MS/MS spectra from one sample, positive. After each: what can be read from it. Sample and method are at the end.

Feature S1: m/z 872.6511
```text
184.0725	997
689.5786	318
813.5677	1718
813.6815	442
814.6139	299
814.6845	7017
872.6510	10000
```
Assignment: Composition C50H92NNaO7P+; not identified further. Retention 8.1 min.

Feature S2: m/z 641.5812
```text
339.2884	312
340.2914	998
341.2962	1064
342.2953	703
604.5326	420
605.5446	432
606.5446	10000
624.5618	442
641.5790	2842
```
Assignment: Candidate ion formulas, none certain: C38H77N2O5+ (55% of fragment height). Precursor loses H2O + NH3 to 606.5446. Retention 8.1 min.

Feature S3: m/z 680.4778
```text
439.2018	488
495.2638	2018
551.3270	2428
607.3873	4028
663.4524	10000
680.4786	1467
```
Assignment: [M+NH4]+ of C42H63O4P, probably Tris(2,4-di-tert-butylphenyl)phosphate, CC(C)(C)c1ccc(OP(=O)(Oc2ccc(C(C)(C)C)cc2C(C)(C)C)Oc2ccc(C(C)(C)C)cc2C(C)(C)C)c(C(C)(C)C)c1. Class: Organic phosphoric acids and derivatives. Estimated probability 0.73. Retention 8.1 min.
Fragment ions: 680.4786 precursor; 663.4524 C42H64O4P+ (NH3 lost); 607.3873 C38H56O4P+ (C4H11N lost); 551.3270 C34H48O4P+ (C8H19N lost); 495.2638 C30H40O4P+ (C12H27N lost); 439.2018 C26H32O4P+
Possible structures for C42H63O4P [M+NH4]+ (probability): Tris(2,4-di-tert-butylphenyl)phosphate, CC(C)(C)c1ccc(OP(=O)(Oc2ccc(C(C)(C)C)cc2C(C)(C)C)Oc2ccc(C(C)(C)C)cc2C(C)(C)C)c(C(C)(C)C)c1 73%; tris(3,5-ditert-butylphenyl) phosphate, CC(C)(C)c1cc(OP(=O)(Oc2cc(C(C)(C)C)cc(C(C)(C)C)c2)Oc2cc(C(C)(C)C)cc(C(C)(C)C)c2)cc(C(C)(C)C)c1 4%; none of these 23%

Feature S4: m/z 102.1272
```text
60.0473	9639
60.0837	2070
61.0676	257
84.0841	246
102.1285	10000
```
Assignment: Ion formula probably C6H16N+. Retention 8.1 min.

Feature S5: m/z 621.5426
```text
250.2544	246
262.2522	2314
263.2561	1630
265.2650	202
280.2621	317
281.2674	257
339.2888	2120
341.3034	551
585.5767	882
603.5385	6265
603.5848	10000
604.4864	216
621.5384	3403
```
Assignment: Ion formula probably C39H73O5+. Retention 8.1 min.

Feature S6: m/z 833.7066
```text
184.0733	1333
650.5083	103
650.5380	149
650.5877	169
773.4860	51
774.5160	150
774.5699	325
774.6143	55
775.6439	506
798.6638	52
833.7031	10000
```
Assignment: C47H98N2O7P+; most likely C47H97N2O7P as [M+H]+. No structure assigned. Estimated probability 0.86. Retention 8.2 min.
Fragment ions: 833.7031 precursor; 650.5083 C35H73NO7P+ (C12H25N lost); 184.0733 C5H15NO4P+

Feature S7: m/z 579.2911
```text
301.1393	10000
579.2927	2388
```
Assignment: Ion formula probably C32H44NaO8+. A better scan would help confirm this. Estimated probability 0.76. Retention 8.2 min.
Fragment ions: 579.2927 precursor; 301.1393 C16H22NaO4+

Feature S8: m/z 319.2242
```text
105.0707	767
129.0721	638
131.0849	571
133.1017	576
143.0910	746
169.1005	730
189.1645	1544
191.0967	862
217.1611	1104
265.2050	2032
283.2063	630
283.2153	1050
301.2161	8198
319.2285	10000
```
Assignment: Ion formula probably C20H31O3+. A better scan would help confirm this. Estimated probability 0.50. Retention 8.5 min.
Fragment ions: 319.2285 precursor; 301.2161 C20H29O2+ (H2O lost); 283.2063 C20H27O+ (2 H2O lost); 189.1645 C14H21+ (C6H10O3 lost); 169.1005 C13H13+ (C7H18O3 lost); 133.1017 C10H13+ (C10H18O3 lost); 131.0849 C10H11+ (C10H20O3 lost); 105.0707 C8H9+

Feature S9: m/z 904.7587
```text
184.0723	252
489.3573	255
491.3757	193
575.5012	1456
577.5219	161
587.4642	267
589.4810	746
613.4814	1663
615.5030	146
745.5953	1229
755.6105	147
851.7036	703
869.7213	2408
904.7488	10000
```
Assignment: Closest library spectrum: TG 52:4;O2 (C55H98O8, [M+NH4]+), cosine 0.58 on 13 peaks; too weak to name it. Precursor loses H2O + NH3 to 869.7213. Retention 8.5 min.

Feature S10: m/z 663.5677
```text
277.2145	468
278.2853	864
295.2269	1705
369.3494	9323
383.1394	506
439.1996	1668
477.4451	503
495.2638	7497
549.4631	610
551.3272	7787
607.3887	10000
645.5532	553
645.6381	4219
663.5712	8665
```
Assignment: C45H75O3+; most likely C45H74O3 as [M+H]+. No structure assigned. Retention 8.6 min.

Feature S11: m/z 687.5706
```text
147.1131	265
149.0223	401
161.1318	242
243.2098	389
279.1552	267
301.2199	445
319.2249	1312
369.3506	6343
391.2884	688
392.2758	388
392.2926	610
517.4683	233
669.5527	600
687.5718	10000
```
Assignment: C47H75O3+; most likely C47H74O3 as [M+H]+. No structure assigned. Class: Steroids and steroid derivatives. A better scan would help confirm this. Estimated probability 0.85. Retention 8.6 min.
Fragment ions: 687.5718 precursor; 369.3506 C27H45+; 319.2249 C20H31O3+; 243.2098 C18H27+; 149.0223 C8H5O3+

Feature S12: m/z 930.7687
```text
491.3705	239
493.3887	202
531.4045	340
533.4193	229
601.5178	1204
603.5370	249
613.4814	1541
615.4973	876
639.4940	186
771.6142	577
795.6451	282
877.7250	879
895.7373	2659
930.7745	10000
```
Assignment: C57H104NO8+; most likely C57H100O8 as [M+NH4]+. No structure assigned. Class: Glycerolipids. Estimated probability 0.94. Retention 8.6 min.
Fragment ions: 930.7745 precursor; 895.7373 C57H99O7+ (H2O + NH3 lost); 877.7250 C57H97O6+ (2 H2O + NH3 lost); 771.6142 C48H83O7+ (C9H21NO lost); 615.4973 C39H67O5+; 613.4814 C39H65O5+; 603.5370 C39H71O4+; 601.5178 C39H69O4+; 533.4193 C33H57O5+; 531.4045 C33H55O5+; 493.3887 C30H53O5+; 491.3705 C30H51O5+

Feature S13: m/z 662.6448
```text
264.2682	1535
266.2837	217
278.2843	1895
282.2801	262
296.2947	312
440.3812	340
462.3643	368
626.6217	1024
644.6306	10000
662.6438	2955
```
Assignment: Tentatively the lipid Cer 43:2;O2 (C43H83NO3, [M+H]+). Estimated probability 0.59. Retention 8.7 min.
Fragment ions: 662.6438 precursor; 644.6306 C43H82NO2+ (H2O lost); 626.6217 C43H80NO+ (2 H2O lost); 278.2843 C19H36N+; 264.2682 C18H34N+

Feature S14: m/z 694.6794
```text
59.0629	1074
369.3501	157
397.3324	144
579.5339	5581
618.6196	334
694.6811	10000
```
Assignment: Likely inorganic or metal-containing ion. Estimated probability 0.80. Retention 8.7 min.

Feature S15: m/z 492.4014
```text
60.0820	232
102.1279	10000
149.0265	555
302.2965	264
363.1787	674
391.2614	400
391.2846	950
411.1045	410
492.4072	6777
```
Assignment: Ion formula probably C30H54NO4+. Estimated probability 0.81. Retention 8.7 min.
Fragment ions: 492.4072 precursor; 391.2846 C24H39O4+ (C6H15N lost)

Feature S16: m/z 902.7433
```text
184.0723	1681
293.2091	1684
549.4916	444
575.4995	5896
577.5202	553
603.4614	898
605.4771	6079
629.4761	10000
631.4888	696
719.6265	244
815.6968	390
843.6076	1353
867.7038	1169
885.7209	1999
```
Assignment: Ion formula probably C55H100NO8+. Retention 8.8 min.
Fragment ions: 885.7209 C55H97O8+ (NH3 lost); 867.7038 C55H95O7+ (H2O + NH3 lost); 631.4888 C39H67O6+; 629.4761 C39H65O6+; 605.4771 C37H65O6+; 603.4614 C37H63O6+; 577.5202 C37H69O4+; 575.4995 C37H67O4+; 293.2091 C18H29O3+; 184.0723 C9H12O4+•

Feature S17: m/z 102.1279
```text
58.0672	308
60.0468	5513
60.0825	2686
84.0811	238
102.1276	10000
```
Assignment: Ion formula probably C6H16N+. May be an in-source fragment. Retention 8.8 min.

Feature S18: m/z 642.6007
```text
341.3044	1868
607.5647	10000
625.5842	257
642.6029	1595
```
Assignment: Ion formula probably C39H80NO5+. Retention 8.9 min.
Fragment ions: 642.6029 precursor; 607.5647 C39H75O4+ (H2O + NH3 lost); 341.3044 C21H41O3+

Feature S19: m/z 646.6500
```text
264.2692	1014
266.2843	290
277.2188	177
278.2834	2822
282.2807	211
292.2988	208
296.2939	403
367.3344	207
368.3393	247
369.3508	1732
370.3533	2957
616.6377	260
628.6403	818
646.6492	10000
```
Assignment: Composition C43H84NO2+; not identified further. Class: Sphingolipids. Estimated probability 0.97. Retention 9.1 min.
Fragment ions: 646.6492 precursor; 628.6403 C43H82NO+ (H2O lost); 616.6377 C42H82NO+ (CH2O lost); 296.2939 C19H38NO+; 292.2988 C20H38N+; 278.2834 C19H36N+; 266.2843 C18H36N+; 264.2692 C18H34N+

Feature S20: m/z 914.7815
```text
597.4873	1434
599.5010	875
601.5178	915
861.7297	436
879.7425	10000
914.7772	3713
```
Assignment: Ion formula probably C57H104NO7+. Retention 9.1 min.
Fragment ions: 914.7772 precursor; 879.7425 C57H99O6+ (H2O + NH3 lost); 861.7297 C57H97O5+ (2 H2O + NH3 lost); 601.5178 C39H69O4+; 599.5010 C39H67O4+; 597.4873 C39H65O4+

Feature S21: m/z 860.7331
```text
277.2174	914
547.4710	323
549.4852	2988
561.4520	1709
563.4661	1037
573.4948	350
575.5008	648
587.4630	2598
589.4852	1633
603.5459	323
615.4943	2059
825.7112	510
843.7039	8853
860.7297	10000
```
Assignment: Ion formula probably C53H98NO7+. Retention 9.1 min.
Fragment ions: 860.7297 precursor; 843.7039 C53H95O7+ (NH3 lost); 615.4943 C39H67O5+; 589.4852 C37H65O5+; 587.4630 C37H63O5+; 575.5008 C37H67O4+; 563.4661 C35H63O5+; 561.4520 C35H61O5+; 549.4852 C35H65O4+; 277.2174 C18H29O2+

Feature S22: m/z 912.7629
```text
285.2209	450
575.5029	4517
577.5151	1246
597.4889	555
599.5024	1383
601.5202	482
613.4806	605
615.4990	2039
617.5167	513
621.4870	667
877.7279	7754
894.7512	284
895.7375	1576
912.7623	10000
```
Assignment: Ion formula probably C57H102NO7+. Retention 9.1 min.
Fragment ions: 912.7623 precursor; 895.7375 C57H99O7+ (NH3 lost); 877.7279 C57H97O6+ (H2O + NH3 lost); 617.5167 C39H69O5+; 615.4990 C39H67O5+; 613.4806 C39H65O5+; 601.5202 C39H69O4+; 599.5024 C39H67O4+; 597.4889 C39H65O4+; 577.5151 C37H69O4+; 575.5029 C37H67O4+; 285.2209 C20H29O+

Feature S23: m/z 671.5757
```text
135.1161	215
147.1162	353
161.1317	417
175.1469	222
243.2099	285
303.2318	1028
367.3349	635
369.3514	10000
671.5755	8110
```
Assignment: Probably CE 20:5, C47H74O2, as [M+H]+. Estimated probability 0.75. Retention 9.2 min.
Fragment ions: 671.5755 precursor; 369.3514 C27H45+; 367.3349 C27H43+; 303.2318 C20H31O2+; 161.1317 C12H17+

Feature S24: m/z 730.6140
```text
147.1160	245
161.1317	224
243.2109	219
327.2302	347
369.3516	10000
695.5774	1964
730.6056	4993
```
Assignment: Probably CE 22:6;O, C49H76O3, as [M+NH4]+. Estimated probability 0.85. Retention 9.2 min.
Fragment ions: 730.6056 precursor; 695.5774 C49H75O2+ (H2O + NH3 lost); 369.3516 C27H45+

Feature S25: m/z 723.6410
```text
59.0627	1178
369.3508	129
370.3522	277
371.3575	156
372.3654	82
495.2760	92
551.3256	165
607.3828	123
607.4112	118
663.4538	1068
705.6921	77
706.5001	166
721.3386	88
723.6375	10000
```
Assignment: Ion formula probably C47H83N2O3+. This ion alone may not settle the call. Retention 9.2 min.

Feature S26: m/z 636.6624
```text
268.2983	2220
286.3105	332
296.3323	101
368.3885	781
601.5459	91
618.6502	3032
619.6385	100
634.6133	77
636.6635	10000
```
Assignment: Tentatively N-[(2S,3R)-3-hydroxyoctadecan-2-yl]tetracosanamide, CCCCCCCCCCCCCCCCCCCCCCCC(=O)NC(C)C(O)CCCCCCCCCCCCCCC or a related isomer (C42H85NO2, [M+H]+). Estimated probability 0.53. Retention 9.3 min.
Fragment ions: 636.6635 precursor; 618.6502 C42H84NO+ (H2O lost); 368.3885 C24H50NO+; 286.3105 C18H40NO+; 268.2983 C18H38N+
Possible structures for C42H85NO2 [M+H]+ (probability): N-[(2S,3R)-3-hydroxyoctadecan-2-yl]tetracosanamide, CCCCCCCCCCCCCCCCCCCCCCCC(=O)NC(C)C(O)CCCCCCCCCCCCCCC 53%; N-(1-hydroxyoctadecan-2-yl)tetracosanamide, CCCCCCCCCCCCCCCCCCCCCCCC(=O)NC(CO)CCCCCCCCCCCCCCCC 5%; none of these 42%

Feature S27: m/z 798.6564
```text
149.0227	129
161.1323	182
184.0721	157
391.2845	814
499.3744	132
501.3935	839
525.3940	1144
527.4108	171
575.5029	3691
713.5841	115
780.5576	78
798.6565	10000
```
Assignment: Ion formula probably C50H88NO6+. Retention 9.4 min.
Fragment ions: 798.6565 precursor; 575.5029 C37H67O4+; 527.4108 C34H55O4+; 525.3940 C34H53O4+; 501.3935 C32H53O4+; 391.2845 C24H39O4+; 161.1323 C12H17+

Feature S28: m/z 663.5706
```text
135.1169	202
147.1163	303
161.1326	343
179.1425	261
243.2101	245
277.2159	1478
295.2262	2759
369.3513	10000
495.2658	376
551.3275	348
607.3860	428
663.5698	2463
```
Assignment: C45H75O3+; most likely C45H74O3 as [M+H]+. No structure assigned. Class: Steroids and steroid derivatives. Estimated probability 1.00. Retention 9.4 min.
Fragment ions: 663.5698 precursor; 369.3513 C27H45+; 295.2262 C18H31O3+; 277.2159 C18H29O2+
Possible structures for C45H74O3 [M+H]+ (probability): CCCCCc1oc(CCCCCCC(=O)OC2CCC3(C)C(=CCC4C3CCC3(C)C(C(C)CCCC(C)C)CCC43)C2)c(C)c1C 14%; none of these 86%

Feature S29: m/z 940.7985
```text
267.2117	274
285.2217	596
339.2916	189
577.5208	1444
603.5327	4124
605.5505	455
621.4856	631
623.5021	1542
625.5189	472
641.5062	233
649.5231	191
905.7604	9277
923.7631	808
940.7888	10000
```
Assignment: Ion formula probably C59H106NO7+. Retention 9.5 min.
Fragment ions: 940.7888 precursor; 923.7631 C59H103O7+ (NH3 lost); 905.7604 C59H101O6+ (H2O + NH3 lost); 625.5189 C41H69O4+; 623.5021 C41H67O4+; 605.5505 C39H73O4+; 603.5327 C39H71O4+; 285.2217 C20H29O+

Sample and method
Material: pooled human plasma standard
Run type: standard
Method: QTOF positive mode
Study: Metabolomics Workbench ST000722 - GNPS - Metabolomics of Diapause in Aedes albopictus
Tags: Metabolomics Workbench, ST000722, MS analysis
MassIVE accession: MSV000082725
